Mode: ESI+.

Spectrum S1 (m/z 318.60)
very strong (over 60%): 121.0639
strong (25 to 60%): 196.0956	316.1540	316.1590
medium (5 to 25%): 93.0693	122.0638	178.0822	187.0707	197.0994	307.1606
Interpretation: Reads as inorganic or metal-containing ion. A better scan would help confirm this. RT = 6.9 min

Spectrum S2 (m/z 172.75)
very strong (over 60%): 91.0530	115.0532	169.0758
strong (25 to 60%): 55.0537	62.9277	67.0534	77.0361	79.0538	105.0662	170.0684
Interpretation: Not annotated. RT = 6.9 min

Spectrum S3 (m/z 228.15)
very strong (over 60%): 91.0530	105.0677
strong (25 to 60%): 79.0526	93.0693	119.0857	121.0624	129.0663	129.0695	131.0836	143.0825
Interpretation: Small ions: 129.0695 C10H9+, 119.0857 C9H11+. RT = 6.9 min

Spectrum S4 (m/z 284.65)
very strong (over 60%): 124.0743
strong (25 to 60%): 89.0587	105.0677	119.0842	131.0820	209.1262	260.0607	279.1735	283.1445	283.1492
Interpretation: Unassigned. RT = 6.9 min

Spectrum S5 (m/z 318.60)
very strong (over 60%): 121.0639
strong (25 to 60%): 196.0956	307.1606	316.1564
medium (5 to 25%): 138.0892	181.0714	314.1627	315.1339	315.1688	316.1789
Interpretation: Reads as inorganic or metal-containing ion. A better scan would help confirm this. RT = 6.9 min

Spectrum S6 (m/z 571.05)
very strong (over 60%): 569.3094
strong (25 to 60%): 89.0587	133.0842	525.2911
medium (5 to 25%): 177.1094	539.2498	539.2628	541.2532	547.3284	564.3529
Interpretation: Reads as inorganic or metal-containing ion. A better scan would help confirm this. RT = 6.9 min

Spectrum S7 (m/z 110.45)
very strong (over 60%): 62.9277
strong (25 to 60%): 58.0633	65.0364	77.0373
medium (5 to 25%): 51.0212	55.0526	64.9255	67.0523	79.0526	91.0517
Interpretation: No annotation. RT = 6.9 min

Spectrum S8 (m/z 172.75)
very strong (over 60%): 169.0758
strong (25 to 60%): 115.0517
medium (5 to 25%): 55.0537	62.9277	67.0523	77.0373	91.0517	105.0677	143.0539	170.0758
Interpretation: Unknown. RT = 6.9 min

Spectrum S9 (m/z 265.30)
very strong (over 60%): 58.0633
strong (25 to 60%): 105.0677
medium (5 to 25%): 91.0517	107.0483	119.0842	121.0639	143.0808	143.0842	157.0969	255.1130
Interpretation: No confident match or formula. RT = 6.9 min

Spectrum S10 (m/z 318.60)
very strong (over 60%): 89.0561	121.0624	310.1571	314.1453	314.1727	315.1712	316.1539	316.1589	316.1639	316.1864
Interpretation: Reads as inorganic or metal-containing ion. A better scan would help confirm this. RT = 6.9 min

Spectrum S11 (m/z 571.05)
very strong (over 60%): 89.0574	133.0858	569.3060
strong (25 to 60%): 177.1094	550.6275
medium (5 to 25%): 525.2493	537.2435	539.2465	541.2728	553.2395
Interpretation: Reads as inorganic or metal-containing ion. A better scan would help confirm this. RT = 6.9 min

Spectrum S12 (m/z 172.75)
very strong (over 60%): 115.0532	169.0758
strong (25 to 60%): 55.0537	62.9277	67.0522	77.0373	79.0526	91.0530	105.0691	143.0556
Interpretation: Unassigned. RT = 6.9 min

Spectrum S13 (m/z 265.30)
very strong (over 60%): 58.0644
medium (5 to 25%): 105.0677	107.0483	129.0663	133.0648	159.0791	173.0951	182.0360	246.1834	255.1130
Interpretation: Unassigned. RT = 6.9 min

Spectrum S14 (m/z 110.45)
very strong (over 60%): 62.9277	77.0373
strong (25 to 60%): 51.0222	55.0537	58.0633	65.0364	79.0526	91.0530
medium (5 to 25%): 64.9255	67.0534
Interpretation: Unassigned. RT = 6.9 min

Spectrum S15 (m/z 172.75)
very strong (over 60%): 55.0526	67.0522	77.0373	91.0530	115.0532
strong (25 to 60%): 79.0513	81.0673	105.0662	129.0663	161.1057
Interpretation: No annotation. RT = 6.9 min

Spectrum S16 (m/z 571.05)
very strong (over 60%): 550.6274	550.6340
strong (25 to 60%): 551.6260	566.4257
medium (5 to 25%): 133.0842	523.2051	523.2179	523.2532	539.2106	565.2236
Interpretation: Reads as inorganic or metal-containing ion. A better scan would help confirm this. RT = 6.9 min

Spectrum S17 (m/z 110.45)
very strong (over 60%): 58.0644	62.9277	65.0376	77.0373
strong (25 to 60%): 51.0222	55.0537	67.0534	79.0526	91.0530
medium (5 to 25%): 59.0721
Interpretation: No annotation. RT = 6.9 min

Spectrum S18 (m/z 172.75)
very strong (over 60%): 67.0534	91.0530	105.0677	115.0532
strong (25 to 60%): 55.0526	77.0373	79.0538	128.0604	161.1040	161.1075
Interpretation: No confident match or formula. RT = 6.9 min

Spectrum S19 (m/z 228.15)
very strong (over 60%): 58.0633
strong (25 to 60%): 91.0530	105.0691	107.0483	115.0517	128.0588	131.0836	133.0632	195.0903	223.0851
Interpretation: No confident match or formula. RT = 6.9 min

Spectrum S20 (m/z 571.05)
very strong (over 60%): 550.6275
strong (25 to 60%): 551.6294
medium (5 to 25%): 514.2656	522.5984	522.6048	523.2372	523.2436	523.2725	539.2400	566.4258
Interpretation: Reads as inorganic or metal-containing ion. A better scan would help confirm this. RT = 6.9 min

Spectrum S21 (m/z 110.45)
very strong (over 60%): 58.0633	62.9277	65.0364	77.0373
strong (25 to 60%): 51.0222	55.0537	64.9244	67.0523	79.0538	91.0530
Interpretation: Unknown. RT = 6.9 min

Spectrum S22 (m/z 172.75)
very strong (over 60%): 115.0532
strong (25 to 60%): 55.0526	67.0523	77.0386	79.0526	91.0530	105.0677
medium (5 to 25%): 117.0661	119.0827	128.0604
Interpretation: Unassigned. RT = 6.9 min

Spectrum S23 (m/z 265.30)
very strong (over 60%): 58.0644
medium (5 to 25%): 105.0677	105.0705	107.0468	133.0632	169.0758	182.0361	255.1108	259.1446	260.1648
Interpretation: No annotation. RT = 6.9 min

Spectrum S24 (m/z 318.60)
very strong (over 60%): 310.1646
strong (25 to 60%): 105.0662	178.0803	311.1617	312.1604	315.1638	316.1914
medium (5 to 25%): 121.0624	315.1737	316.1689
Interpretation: Reads as inorganic or metal-containing ion. A better scan would help confirm this. RT = 6.9 min

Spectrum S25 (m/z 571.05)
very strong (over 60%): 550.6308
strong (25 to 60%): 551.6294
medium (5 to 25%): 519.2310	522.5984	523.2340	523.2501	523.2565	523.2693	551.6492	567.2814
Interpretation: Reads as inorganic or metal-containing ion. A better scan would help confirm this. RT = 6.9 min

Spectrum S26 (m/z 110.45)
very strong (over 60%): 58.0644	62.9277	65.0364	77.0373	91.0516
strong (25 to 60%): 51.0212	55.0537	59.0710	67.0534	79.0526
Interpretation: No annotation. RT = 6.9 min

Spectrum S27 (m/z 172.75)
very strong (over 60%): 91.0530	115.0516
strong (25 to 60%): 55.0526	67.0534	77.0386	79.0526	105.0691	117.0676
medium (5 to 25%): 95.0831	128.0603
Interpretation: Unknown. RT = 6.9 min

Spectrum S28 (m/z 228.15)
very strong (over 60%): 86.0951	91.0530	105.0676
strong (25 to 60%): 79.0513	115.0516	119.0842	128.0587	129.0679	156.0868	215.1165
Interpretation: No confident match or formula. RT = 6.9 min

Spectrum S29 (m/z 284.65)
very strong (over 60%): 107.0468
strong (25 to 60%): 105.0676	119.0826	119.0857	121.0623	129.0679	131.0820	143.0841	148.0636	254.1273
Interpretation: Unknown. RT = 6.9 min

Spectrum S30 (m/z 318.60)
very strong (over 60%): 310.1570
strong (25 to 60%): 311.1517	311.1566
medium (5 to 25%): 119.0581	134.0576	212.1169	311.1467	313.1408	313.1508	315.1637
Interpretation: Reads as inorganic or metal-containing ion. A better scan would help confirm this. RT = 6.9 min

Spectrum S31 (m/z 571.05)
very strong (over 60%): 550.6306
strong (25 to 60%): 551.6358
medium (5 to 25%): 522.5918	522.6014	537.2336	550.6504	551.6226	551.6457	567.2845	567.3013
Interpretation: Reads as inorganic or metal-containing ion. A better scan would help confirm this. RT = 7.0 min

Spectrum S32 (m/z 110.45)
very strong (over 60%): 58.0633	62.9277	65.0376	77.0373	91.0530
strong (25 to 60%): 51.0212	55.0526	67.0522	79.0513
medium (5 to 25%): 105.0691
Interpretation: No confident match or formula. RT = 7.0 min

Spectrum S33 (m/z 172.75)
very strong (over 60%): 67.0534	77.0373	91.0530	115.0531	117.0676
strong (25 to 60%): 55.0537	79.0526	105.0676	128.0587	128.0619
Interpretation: Unassigned. RT = 7.0 min

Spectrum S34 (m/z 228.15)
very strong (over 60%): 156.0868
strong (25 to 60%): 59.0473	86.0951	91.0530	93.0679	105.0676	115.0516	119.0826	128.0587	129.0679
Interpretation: Unassigned. RT = 7.0 min

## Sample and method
Study organism: Water
Method: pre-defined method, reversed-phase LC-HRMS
Material: river water passive sampler extract
